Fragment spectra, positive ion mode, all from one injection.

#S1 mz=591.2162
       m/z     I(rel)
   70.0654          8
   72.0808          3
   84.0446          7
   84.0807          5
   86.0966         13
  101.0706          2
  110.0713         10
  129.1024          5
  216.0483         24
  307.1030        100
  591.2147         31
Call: By mass alone: 129.1024 C6H13N2O+, 110.0713 C5H8N3+, 86.0966 C5H12N+, 84.0807 C5H10N+, 84.0446 C4H6NO+, 70.0654 C4H8N+. No confident formula. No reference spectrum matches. Elutes at 6.1 min. CE 32.

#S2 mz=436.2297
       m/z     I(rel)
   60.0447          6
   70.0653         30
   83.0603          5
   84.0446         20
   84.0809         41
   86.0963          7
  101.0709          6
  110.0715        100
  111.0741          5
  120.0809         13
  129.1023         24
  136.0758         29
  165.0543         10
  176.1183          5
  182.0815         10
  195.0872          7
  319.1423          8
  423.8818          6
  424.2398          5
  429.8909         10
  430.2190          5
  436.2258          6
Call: Best ion formula, uncertain: C19H30N7O5+. Another ion of the same compound would help confirm this. Estimated probability 0.68. The spectrum may be mixed. Elutes at 6.1 min. CE 32.
Assigned peaks: 436.2258 C19H30N7O5+ precursor; 195.0872 C8H11N4O2+; 182.0815 C9H12NO3+; 176.1183 C10H14N3+; 165.0543 C9H9O3+; 136.0758 C8H10NO+; 129.1023 C6H13N2O+; 120.0809 C8H10N+; 110.0715 C5H8N3+; 101.0709 C4H9N2O+; 86.0963 C5H12N+; 84.0809 C5H10N+; 84.0446 C4H6NO+; 83.0603 C4H7N2+; 70.0653 C4H8N+; 60.0447 C2H6NO+

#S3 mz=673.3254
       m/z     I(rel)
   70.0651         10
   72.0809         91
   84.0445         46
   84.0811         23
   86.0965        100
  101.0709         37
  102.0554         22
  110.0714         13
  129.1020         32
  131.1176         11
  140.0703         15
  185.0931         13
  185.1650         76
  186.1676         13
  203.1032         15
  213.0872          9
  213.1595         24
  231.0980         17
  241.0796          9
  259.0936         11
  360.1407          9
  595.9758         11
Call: By mass alone: 131.1176 C6H15N2O+, 129.1020 C6H13N2O+, 110.0714 C5H8N3+, 102.0554 C4H8NO2+, 101.0709 C4H9N2O+, 86.0965 C5H12N+, 84.0811 C5H10N+, 84.0445 C4H6NO+, 72.0809 C4H10N+, 70.0651 C4H8N+. Commonly read as 86.0965 (leucine or isoleucine immonium), 84.0811 (lysine or pipecolate immonium), 84.0445 (glutamate or glutamine fragment), though other structures fit. Tentative formulas, best first: C25H49N6O15+ (90% of fragment height). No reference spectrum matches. The spectrum may be mixed. Elutes at 6.1 min. CE 32.

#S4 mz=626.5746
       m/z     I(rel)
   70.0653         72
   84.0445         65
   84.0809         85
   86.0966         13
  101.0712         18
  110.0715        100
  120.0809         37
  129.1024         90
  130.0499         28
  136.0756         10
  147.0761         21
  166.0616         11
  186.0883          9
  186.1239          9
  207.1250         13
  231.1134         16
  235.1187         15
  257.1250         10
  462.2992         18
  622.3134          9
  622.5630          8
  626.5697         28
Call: By mass alone: 147.0761 C5H11N2O3+, 136.0756 C8H10NO+, 130.0499 C5H8NO3+, 129.1024 C6H13N2O+, 120.0809 C8H10N+, 110.0715 C5H8N3+, 101.0712 C4H9N2O+, 86.0966 C5H12N+, 84.0809 C5H10N+, 84.0445 C4H6NO+, 70.0653 C4H8N+. Commonly read as 120.0809 (phenylalanine immonium), 110.0715 (histidine immonium), 84.0809 (lysine or pipecolate immonium), though other structures fit. No confident formula. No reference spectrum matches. Elutes at 6.1 min. CE 32.

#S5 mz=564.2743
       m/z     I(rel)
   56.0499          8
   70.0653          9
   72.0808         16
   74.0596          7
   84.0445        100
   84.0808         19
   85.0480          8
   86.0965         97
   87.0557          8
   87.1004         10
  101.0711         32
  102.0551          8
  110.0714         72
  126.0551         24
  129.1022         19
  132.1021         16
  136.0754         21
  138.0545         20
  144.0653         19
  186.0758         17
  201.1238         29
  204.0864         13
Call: By mass alone: 144.0653 C6H10NO3+, 132.1021 C6H14NO2+, 129.1022 C6H13N2O+, 126.0551 C6H8NO2+, 110.0714 C5H8N3+, 102.0551 C4H8NO2+, 101.0711 C4H9N2O+, 87.0557 C3H7N2O+, 86.0965 C5H12N+, 84.0808 C5H10N+, 84.0445 C4H6NO+, 74.0596 C3H8NO+, 72.0808 C4H10N+, 70.0653 C4H8N+, 56.0499 C3H6N+. Commonly read as 110.0714 (histidine immonium), 86.0965 (leucine or isoleucine immonium), 84.0808 (lysine or pipecolate immonium), though other structures fit. Tentative formulas, best first: C28H42N3O7S+ (89% of fragment height); C24H42N3O12+ (89% of fragment height). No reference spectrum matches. The spectrum may be mixed. Elutes at 6.1 min. CE 32.

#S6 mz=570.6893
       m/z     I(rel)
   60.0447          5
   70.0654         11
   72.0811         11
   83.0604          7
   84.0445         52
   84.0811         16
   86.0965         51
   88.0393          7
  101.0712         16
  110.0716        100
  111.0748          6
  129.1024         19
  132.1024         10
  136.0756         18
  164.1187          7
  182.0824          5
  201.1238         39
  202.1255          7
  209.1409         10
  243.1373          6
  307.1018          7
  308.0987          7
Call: By mass alone: 164.1187 C9H14N3+, 136.0756 C8H10NO+, 132.1024 C6H14NO2+, 129.1024 C6H13N2O+, 110.0716 C5H8N3+, 101.0712 C4H9N2O+, 88.0393 C3H6NO2+, 86.0965 C5H12N+, 84.0811 C5H10N+, 84.0445 C4H6NO+, 83.0604 C4H7N2+, 72.0811 C4H10N+, 70.0654 C4H8N+, 60.0447 C2H6NO+. Commonly read as 136.0756 (tyrosine immonium), 110.0716 (histidine immonium), 86.0965 (leucine or isoleucine immonium), though other structures fit. No confident formula. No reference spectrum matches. The spectrum may be mixed. Elutes at 6.1 min. CE 32.

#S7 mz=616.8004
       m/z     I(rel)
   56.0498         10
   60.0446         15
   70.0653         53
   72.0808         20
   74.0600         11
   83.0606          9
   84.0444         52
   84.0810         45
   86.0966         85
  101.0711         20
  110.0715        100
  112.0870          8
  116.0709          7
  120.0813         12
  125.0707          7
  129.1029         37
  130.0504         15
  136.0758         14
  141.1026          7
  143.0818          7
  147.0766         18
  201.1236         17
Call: By mass alone: 147.0766 C5H11N2O3+, 143.0818 C6H11N2O2+, 141.1026 C7H13N2O+, 136.0758 C8H10NO+, 130.0504 C5H8NO3+, 129.1029 C6H13N2O+, 125.0707 C6H9N2O+, 120.0813 C8H10N+, 116.0709 C5H10NO2+, 112.0870 C5H10N3+, 110.0715 C5H8N3+, 101.0711 C4H9N2O+, 86.0966 C5H12N+, 84.0810 C5H10N+, 84.0444 C4H6NO+, 83.0606 C4H7N2+, 74.0600 C3H8NO+, 72.0808 C4H10N+, 70.0653 C4H8N+, 60.0446 C2H6NO+, 56.0498 C3H6N+. Commonly read as 110.0715 (histidine immonium), 86.0966 (leucine or isoleucine immonium), 84.0810 (lysine or pipecolate immonium), though other structures fit. No confident formula. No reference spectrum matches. Elutes at 6.1 min. CE 32.

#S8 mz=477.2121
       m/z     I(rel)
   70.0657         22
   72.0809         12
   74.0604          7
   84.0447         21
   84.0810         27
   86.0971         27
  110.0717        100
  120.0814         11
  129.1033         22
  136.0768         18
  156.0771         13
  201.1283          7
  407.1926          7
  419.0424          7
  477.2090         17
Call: By mass alone: 156.0771 C6H10N3O2+, 120.0814 C8H10N+, 110.0717 C5H8N3+, 86.0971 C5H12N+, 84.0810 C5H10N+, 84.0447 C4H6NO+, 74.0604 C3H8NO+, 72.0809 C4H10N+, 70.0657 C4H8N+. Commonly read as 110.0717 (histidine immonium), 86.0971 (leucine or isoleucine immonium), 84.0810 (lysine or pipecolate immonium), though other structures fit. No confident formula. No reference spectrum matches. The spectrum may be mixed. Elutes at 6.1 min. CE 32.

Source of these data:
Source: Homo sapiens
Instrument: Thermo Q Exactive HF-X Orbitrap
Material: seminal plasma
Clinical group: low semen quality
Birth outcome: Live birth
Sample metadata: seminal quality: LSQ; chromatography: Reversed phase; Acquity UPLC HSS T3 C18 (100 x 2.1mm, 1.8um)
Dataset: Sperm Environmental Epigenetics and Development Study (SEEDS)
